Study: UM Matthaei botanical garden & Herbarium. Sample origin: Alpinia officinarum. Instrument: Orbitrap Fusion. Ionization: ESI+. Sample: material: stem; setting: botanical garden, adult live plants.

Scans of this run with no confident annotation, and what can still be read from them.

dict(spectrum=1, prec_mz=572.2917, precursor_charge="1+", rt_seconds=353, ions=[(127.0389,1.00,"C6H7O3+"),(105.0184,0.92,"C3H5O4+"),(145.0492,0.53,"C6H9O4+"),(85.0288,0.53,"C4H5O2+"),(231.0495,0.46,"C9H11O7+"),(97.0287,0.24,"C5H5O2+"),(109.0285,0.23,"C6H5O2+"),(249.0598,0.15,"C9H13O8+"),(87.0080,0.13,"C3H3O3+"),(213.0385,0.12,"C9H9O6+"),(159.0282,0.12,"C6H7O5+"),(99.0443,0.07,"C5H7O2+"),(69.0341,0.07,"C4H5O+"),(189.0390,0.05,"C7H9O6+"),(81.0341,0.05,"C5H5O+"),(147.0291,0.04),(253.0704,0.03),(177.0396,0.02),(421.7892,0.02)])
Result: Best ion formula, uncertain: C24H46NO14+. Confidence 0.65.

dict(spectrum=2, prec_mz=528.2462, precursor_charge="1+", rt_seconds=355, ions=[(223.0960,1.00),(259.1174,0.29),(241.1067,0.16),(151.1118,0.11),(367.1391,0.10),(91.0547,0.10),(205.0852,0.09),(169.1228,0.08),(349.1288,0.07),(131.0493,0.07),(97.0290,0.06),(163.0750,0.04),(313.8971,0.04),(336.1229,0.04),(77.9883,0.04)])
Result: Small ions: 169.1228 C10H17O2+, 151.1118 C10H15O+, 97.0290 C5H5O2+, 91.0547 C7H7+. No formula scored well. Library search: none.

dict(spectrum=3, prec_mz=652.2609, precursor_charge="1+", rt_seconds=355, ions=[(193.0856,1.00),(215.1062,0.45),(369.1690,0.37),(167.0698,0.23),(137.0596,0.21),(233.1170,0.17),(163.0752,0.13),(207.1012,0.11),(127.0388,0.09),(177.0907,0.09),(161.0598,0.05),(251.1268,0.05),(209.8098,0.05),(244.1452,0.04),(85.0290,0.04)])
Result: Small ions: 127.0388 C6H7O3+. Formula candidates: C31H42NO14+ 0.24. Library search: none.

dict(spectrum=4, prec_mz=572.2921, precursor_charge="1+", rt_seconds=355, ions=[(127.0389,1.00,"C6H7O3+"),(145.0493,0.84,"C6H9O4+"),(231.0497,0.66,"C9H11O7+"),(85.0288,0.40,"C4H5O2+"),(249.0606,0.33,"C9H13O8+"),(97.0287,0.27,"C5H5O2+"),(105.0185,0.20,"C3H5O4+"),(337.3087,0.16),(99.0445,0.15,"C5H7O2+"),(131.0492,0.11,"C9H7O+"),(337.3434,0.09),(69.0342,0.08,"C4H5O+"),(163.0748,0.07,"C10H11O2+"),(337.2737,0.07,"C21H37O3+"),(81.0339,0.06,"C5H5O+"),(87.0083,0.06,"C3H3O3+"),(132.0816,0.05),(59.8926,0.04)])
Result: Best ion formula, uncertain: C24H46NO14+. Confidence 0.65.

dict(spectrum=5, prec_mz=572.2925, precursor_charge="1+", rt_seconds=357, ions=[(127.0389,1.00,"C6H7O3+"),(105.0184,0.90,"C3H5O4+"),(85.0289,0.59,"C4H5O2+"),(145.0494,0.52,"C6H9O4+"),(231.0496,0.41,"C9H11O7+"),(131.0491,0.41,"C9H7O+"),(163.0748,0.31,"C10H11O2+"),(97.0287,0.25,"C5H5O2+"),(109.0286,0.21,"C6H5O2+"),(249.0602,0.16,"C9H13O8+"),(87.0082,0.13,"C3H3O3+"),(99.0444,0.12,"C5H7O2+"),(69.0340,0.10,"C4H5O+"),(213.0392,0.08,"C9H9O6+"),(159.0290,0.07,"C6H7O5+"),(54.8917,0.05),(81.0342,0.05,"C5H5O+"),(144.0978,0.04),(207.2089,0.04),(490.2457,0.04),(77.0365,0.04)])
Result: Best ion formula, uncertain: C24H46NO14+. Confidence 0.65.

dict(spectrum=6, prec_mz=468.2450, precursor_charge="1+", rt_seconds=357, ions=[(203.1639,1.00,"C11H23O3+"),(69.0705,0.56,"C5H9+"),(125.1325,0.31,"C9H17+"),(127.0390,0.28,"C6H7O3+"),(83.0860,0.27,"C6H11+"),(85.0288,0.17,"C4H5O2+"),(57.0706,0.16,"C4H9+"),(105.0184,0.14,"C3H5O4+"),(145.0494,0.13,"C6H9O4+"),(143.1427,0.12,"C9H19O+"),(109.0286,0.10,"C6H5O2+"),(231.0490,0.09,"C9H11O7+"),(97.0288,0.06,"C5H5O2+"),(159.0288,0.05,"C6H7O5+"),(87.0081,0.05,"C3H3O3+"),(69.0341,0.04),(67.0547,0.04),(185.1531,0.04),(99.0443,0.03),(81.0341,0.02)])
Result: Best ion formula, uncertain: C20H38NO11+. This scan alone may not settle the call. Confidence 0.54.

dict(spectrum=7, prec_mz=572.2917, precursor_charge="1+", rt_seconds=358, ions=[(127.0390,1.00,"C6H7O3+"),(105.0185,0.92,"C3H5O4+"),(85.0288,0.65,"C4H5O2+"),(145.0494,0.50,"C6H9O4+"),(231.0496,0.45,"C9H11O7+"),(109.0285,0.24,"C6H5O2+"),(97.0287,0.21,"C5H5O2+"),(87.0081,0.13,"C3H3O3+"),(249.0607,0.12,"C9H13O8+"),(131.0496,0.09,"C9H7O+"),(159.0290,0.09,"C6H7O5+"),(99.0448,0.08,"C5H7O2+"),(69.0344,0.07,"C4H5O+"),(213.0395,0.06,"C9H9O6+"),(189.0396,0.06,"C7H9O6+"),(163.0756,0.06,"C10H11O2+"),(147.0292,0.04),(81.0345,0.04),(253.0712,0.03),(71.0497,0.03),(432.1695,0.03),(417.0656,0.02),(57.0344,0.02),(143.1073,0.02),(329.2633,0.02),(66.0595,0.02)])
Result: Best ion formula, uncertain: C24H46NO14+. Confidence 0.65.

dict(spectrum=8, prec_mz=473.1996, precursor_charge="1+", rt_seconds=358, ions=[(473.1976,1.00,"precursor"),(429.2089,0.64,"C19H34NaO9+ loss of CO2"),(387.1982,0.17,"C17H32NaO8+ loss of C3H2O3"),(91.0546,0.16,"C7H7+"),(225.1462,0.07,"C11H22NaO3+"),(351.0853,0.07),(271.0419,0.04,"C9H12NaO8+"),(354.3029,0.03),(369.0968,0.03),(289.8073,0.03),(69.0340,0.02),(73.0811,0.02)])
Result: Best ion formula, uncertain: C20H34NaO11+. This scan alone may not settle the call. Confidence 0.65.

dict(spectrum=9, prec_mz=622.2504, precursor_charge="1+", rt_seconds=358, ions=[(163.0751,1.00,"C10H11O2+"),(137.0595,0.34,"C8H9O2+"),(339.1584,0.33,"C21H23O4+"),(215.1057,0.21,"C14H15O2+"),(177.0908,0.09,"C11H13O2+"),(127.0386,0.09,"C6H7O3+"),(85.0288,0.05,"C4H5O2+"),(131.0491,0.05,"C9H7O+"),(145.0491,0.05,"C6H9O4+"),(233.1165,0.04,"C14H17O3+"),(337.3016,0.04),(109.0286,0.04,"C6H5O2+"),(105.0183,0.04),(337.3374,0.04),(189.0917,0.04),(175.0751,0.03),(183.0796,0.03),(143.1072,0.03),(500.2357,0.02),(207.1007,0.02)])
Result: Ion C30H40NO13+, likely [M+NH4]+ of C30H36O13; structure open. Confidence 0.86.

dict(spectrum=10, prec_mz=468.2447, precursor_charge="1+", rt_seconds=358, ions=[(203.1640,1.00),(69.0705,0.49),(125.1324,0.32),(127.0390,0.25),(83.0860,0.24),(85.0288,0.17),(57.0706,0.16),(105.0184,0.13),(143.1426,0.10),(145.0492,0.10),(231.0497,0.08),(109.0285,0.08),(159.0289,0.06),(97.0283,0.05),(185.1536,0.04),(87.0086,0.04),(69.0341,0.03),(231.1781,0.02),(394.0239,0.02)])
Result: Small ions: 159.0289 C6H7O5+, 127.0390 C6H7O3+, 125.1324 C9H17+, 109.0285 C6H5O2+, 105.0184 C3H5O4+, 85.0288 C4H5O2+, 83.0860 C6H11+, 69.0705 C5H9+. Formula candidates: C20H38NO11+ 0.18. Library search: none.

dict(spectrum=11, prec_mz=622.2502, precursor_charge="1+", rt_seconds=359, ions=[(163.0751,1.00,"C10H11O2+"),(339.1584,0.33,"C21H23O4+"),(137.0597,0.27,"C8H9O2+"),(215.1064,0.19,"C14H15O2+"),(85.0289,0.09,"C4H5O2+"),(127.0390,0.09,"C6H7O3+"),(131.0492,0.07,"C9H7O+"),(177.0912,0.05,"C11H13O2+"),(233.1170,0.04),(97.0286,0.04),(145.0493,0.03),(175.0753,0.03),(189.0909,0.03),(105.0186,0.03),(207.1006,0.03),(385.3508,0.02)])
Result: Ion C30H40NO13+, likely [M+NH4]+ of C30H36O13; structure open. Confidence 0.87.

dict(spectrum=12, prec_mz=622.2505, precursor_charge="1+", rt_seconds=360, ions=[(163.0751,1.00,"C10H11O2+"),(137.0598,0.25,"C8H9O2+"),(127.0392,0.22,"C6H7O3+"),(339.1587,0.14,"C21H23O4+"),(85.0289,0.13,"C4H5O2+"),(215.1067,0.13,"C14H15O2+"),(145.0495,0.10,"C6H9O4+"),(159.0284,0.10,"C6H7O5+"),(97.0285,0.09,"C5H5O2+"),(109.0285,0.09,"C6H5O2+"),(105.0184,0.09,"C3H5O4+"),(205.0860,0.07,"C12H13O3+"),(177.0904,0.07,"C11H13O2+"),(231.0486,0.06),(143.1066,0.05,"C8H15O2+"),(175.0754,0.04,"C11H11O2+"),(187.0746,0.04),(131.0493,0.04),(171.1980,0.04),(95.0498,0.04),(401.7009,0.03),(62.0253,0.03),(74.0119,0.03)])
Result: Ion C30H40NO13+, likely [M+NH4]+ of C30H36O13; structure open. Confidence 0.86.

dict(spectrum=13, prec_mz=622.2506, precursor_charge="1+", rt_seconds=360, ions=[(163.0751,1.00,"C10H11O2+"),(127.0391,0.32,"C6H7O3+"),(137.0595,0.23,"C8H9O2+"),(85.0287,0.22,"C4H5O2+"),(339.1571,0.19),(105.0184,0.14,"C3H5O4+"),(145.0491,0.14,"C6H9O4+"),(215.1065,0.12,"C14H15O2+"),(231.0493,0.10,"C9H11O7+"),(205.0863,0.08,"C12H13O3+"),(97.0287,0.07,"C5H5O2+"),(337.2964,0.07),(109.0287,0.07,"C6H5O2+"),(131.0488,0.05,"C9H7O+"),(337.3333,0.05),(177.0912,0.05,"C11H13O2+"),(233.1168,0.05,"C14H17O3+"),(143.1055,0.05),(297.1118,0.05,"C18H17O4+"),(207.1024,0.04,"C12H15O3+"),(87.0089,0.04),(271.0956,0.04,"C16H15O4+"),(229.0834,0.04),(547.5202,0.04),(187.0746,0.03),(257.1161,0.03),(142.1766,0.03),(602.9116,0.03)])
Result: Ion C30H40NO13+, likely [M+NH4]+ of C30H36O13; structure open. Confidence 0.85.

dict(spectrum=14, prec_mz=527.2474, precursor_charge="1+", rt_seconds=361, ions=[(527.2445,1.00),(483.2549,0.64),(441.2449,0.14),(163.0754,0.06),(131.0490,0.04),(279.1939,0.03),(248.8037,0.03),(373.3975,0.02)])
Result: Formula candidates: C24H40NaO11+ 0.13. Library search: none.

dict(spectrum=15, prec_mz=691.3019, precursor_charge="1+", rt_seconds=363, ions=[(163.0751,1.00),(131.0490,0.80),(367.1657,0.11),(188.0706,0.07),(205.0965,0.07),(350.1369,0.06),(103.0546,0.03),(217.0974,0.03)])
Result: Formula candidates: C29H47N4O15+ 0.31. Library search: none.
